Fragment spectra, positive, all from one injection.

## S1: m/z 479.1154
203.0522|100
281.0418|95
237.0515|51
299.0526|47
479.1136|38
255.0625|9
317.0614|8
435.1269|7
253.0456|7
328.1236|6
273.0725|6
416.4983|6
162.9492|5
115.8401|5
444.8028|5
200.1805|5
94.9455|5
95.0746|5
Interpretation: [M+Na]+ of C20H24O12; probably 15-Demethylplumieride, CC(O)C1=CC2(C=CC3C(C(=O)O)=COC(OC4OC(CO)C(O)C(O)C4O)C32)OC1=O or a near isomer. Likely class: Prenol lipids. Retention time: 2.7 min.
Peak formulas, by exact mass: 162.9492 = CNaO8+; 203.0522 = C6H12NaO6+; 237.0515 = C13H10NaO3+; 255.0625 = C13H12NaO4+; 273.0725 = C13H14NaO5+; 281.0418 = C14H10NaO5+; 299.0526 = C14H12NaO6+; 435.1269 = C19H24NaO10+ (loss of CO2); 479.1136 = C20H24NaO12+ precursor
Chance of each structure for C20H24O12 [M+Na]+: 15-Demethylplumieride, CC(O)C1=CC2(C=CC3C(C(=O)O)=COC(OC4OC(CO)C(O)C(O)C4O)C32)OC1=O, p=71%; other, p=29%

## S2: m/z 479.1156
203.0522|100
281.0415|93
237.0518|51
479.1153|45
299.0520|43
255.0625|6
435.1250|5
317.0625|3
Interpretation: [M+Na]+ of C20H24O12; probably 15-Demethylplumieride, CC(O)C1=CC2(C=CC3C(C(=O)O)=COC(OC4OC(CO)C(O)C(O)C4O)C32)OC1=O or a near isomer. Likely class: Prenol lipids. Retention time: 3.2 min.
Peak formulas, by exact mass: 203.0522 = C6H12NaO6+; 237.0518 = C13H10NaO3+; 255.0625 = C13H12NaO4+; 281.0415 = C14H10NaO5+; 299.0520 = C14H12NaO6+; 435.1250 = C19H24NaO10+ (loss of CO2); 479.1153 = C20H24NaO12+ precursor
Chance of each structure for C20H24O12 [M+Na]+: 15-Demethylplumieride, CC(O)C1=CC2(C=CC3C(C(=O)O)=COC(OC4OC(CO)C(O)C(O)C4O)C32)OC1=O, p=72%; other, p=28%

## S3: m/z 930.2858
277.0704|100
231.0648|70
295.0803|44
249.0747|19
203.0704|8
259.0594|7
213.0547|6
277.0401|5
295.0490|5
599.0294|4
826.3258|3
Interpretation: [2M+NH4]+ of C20H24O12; a weak lead is 15-Demethylplumieride, CC(O)C1=CC2(C=CC3C(C(=O)O)=COC(OC4OC(CO)C(O)C(O)C4O)C32)OC1=O or something close to it. Another ion of the same compound would help confirm this. Retention time: 3.3 min.
Peak formulas, by exact mass: 203.0704 = C12H11O3+; 213.0547 = C13H9O3+; 231.0648 = C13H11O4+; 259.0594 = C14H11O5+; 277.0401 = C6H13O12+; 277.0704 = C14H13O6+; 295.0803 = C14H15O7+

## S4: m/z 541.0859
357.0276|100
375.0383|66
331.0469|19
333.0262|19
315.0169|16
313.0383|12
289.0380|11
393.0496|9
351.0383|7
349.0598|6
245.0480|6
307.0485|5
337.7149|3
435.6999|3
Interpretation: Tentative formulas, best first: C19H25O16S+ (score 0.12, explains 83%). Retention time: 3.3 min.

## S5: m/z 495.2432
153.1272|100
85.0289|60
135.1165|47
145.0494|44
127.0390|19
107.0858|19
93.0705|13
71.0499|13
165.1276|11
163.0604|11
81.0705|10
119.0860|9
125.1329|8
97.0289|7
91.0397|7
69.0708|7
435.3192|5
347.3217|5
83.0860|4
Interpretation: C22H39O12+; most likely C22H38O12 as [M+H]+. No structure assigned. Retention time: 3.6 min.
Peak formulas, by exact mass: 69.0708 = C5H9+; 71.0499 = C4H7O+; 81.0705 = C6H9+; 85.0289 = C4H5O2+; 91.0397 = C3H7O3+; 93.0705 = C7H9+; 97.0289 = C5H5O2+; 107.0858 = C8H11+; 119.0860 = C9H11+; 125.1329 = C9H17+; 127.0390 = C6H7O3+; 135.1165 = C10H15+; 145.0494 = C6H9O4+; 153.1272 = C10H17O+; 163.0604 = C6H11O5+; 165.1276 = C11H17O+

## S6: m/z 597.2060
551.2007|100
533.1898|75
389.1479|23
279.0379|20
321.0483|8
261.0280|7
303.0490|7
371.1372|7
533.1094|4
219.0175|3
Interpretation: Mass differences fit CH2O2 to 551.2007, CH2O2 + H2O to 533.1898. Tentative formulas, best first: C28H34N2NaO11+ (score 0.30, explains 90%). Retention time: 3.6 min.

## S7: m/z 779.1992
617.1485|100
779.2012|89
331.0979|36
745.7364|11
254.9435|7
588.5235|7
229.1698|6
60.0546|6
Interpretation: [M+Na]+ of C33H40O20; a weak lead is CC1OC(Oc2cc(O)c3c(=O)c(OC4OC(CO)C(O)C(O)C4O)c(-c4ccc(O)cc4)oc3c2)C(O)C(O)C1OC1OC(CO)C(O)C(O)C1O or something close to it. Likely class: Flavonoids. Retention time: 3.6 min.
Peak formulas, by exact mass: 331.0979 = C21H15O4+; 617.1485 = C27H30NaO15+; 779.2012 = C33H40NaO20+ precursor
Chance of each structure for C33H40O20 [M+Na]+: CC1OC(Oc2cc(O)c3c(=O)c(OC4OC(CO)C(O)C(O)C4O)c(-c4ccc(O)cc4)oc3c2)C(O)C(O)C1OC1OC(CO)C(O)C(O)C1O, p=9%; O=c1c(OC2OC(CCC3OC(O)C(O)C(O)C3O)C(O)C(O)C2OC2OC(CO)C(O)C(O)C2O)c(-c2ccc(O)cc2)oc2cc(O)cc(O)c12, p=8%; CC1OC(C(O)C2OC(Oc3c(-c4ccc(O)cc4)oc4cc(O)cc(O)c4c3=O)C(O)C(O)C2OC2OC(CO)C(O)C(O)C2O)C(O)C(O)C1O, p=5%; CC1OC(Oc2cc(O)c3c(=O)c(OC4OC(CO)C(O)C(O)C4O)c(-c4ccc(O)cc4)oc3c2)C(OC2OC(CO)C(O)C(O)C2O)C(O)C1O (in silico), p=4%; other, p=74%

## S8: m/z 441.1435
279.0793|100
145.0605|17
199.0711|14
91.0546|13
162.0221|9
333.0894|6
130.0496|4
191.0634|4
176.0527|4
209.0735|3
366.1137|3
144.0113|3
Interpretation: By mass alone: 145.0605 C5H9N2O3+, 91.0546 C7H7+. Tentative formulas, best first: C18H25N4O7S+ (score 0.17, explains 87%). Retention time: 3.8 min.

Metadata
Organism: Asplenium musifolium
Acquired on: Orbitrap Fusion
Study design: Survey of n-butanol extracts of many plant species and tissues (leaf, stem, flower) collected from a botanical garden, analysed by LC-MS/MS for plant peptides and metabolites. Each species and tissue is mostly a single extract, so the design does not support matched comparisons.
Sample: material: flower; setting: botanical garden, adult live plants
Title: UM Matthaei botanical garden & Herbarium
Keywords: Plant peptides
MassIVE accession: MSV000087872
